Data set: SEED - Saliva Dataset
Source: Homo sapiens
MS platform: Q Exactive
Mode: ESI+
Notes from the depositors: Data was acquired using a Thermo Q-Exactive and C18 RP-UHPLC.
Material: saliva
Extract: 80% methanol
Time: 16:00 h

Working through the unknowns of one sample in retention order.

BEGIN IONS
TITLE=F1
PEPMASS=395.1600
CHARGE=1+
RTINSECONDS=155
55.949 3
69.967 3
70.066 5 C4H8N+
99.045 3
221.070 13
247.085 8
265.095 6
291.111 14 C15H17NO5+•
298.336 4
305.128 8 C19H17N2O2+ loss of C3H6O3
349.153 100 C21H21N2O3+ loss of CH2O2
350.159 5
END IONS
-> Tentative composition C22H23N2O5+. (p = 0.58)

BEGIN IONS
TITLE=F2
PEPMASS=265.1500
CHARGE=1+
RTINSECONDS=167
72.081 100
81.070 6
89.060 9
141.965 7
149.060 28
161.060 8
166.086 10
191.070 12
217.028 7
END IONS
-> Low-mass fragments fit 72.081 C4H10N+. Formula candidates: C9H21N4O5+, score 0.11. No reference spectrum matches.

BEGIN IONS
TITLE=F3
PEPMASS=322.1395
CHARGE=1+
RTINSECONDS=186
70.065 2
86.060 26 C4H8NO+
103.054 7 C8H7+
131.049 100 C9H7O+
132.052 3
146.092 4 C5H12N3O2+
225.149 2
261.123 14 C14H17N2O3+ loss of CH3NO2
END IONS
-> Tentative composition C15H20N3O5+. (p = 0.76)
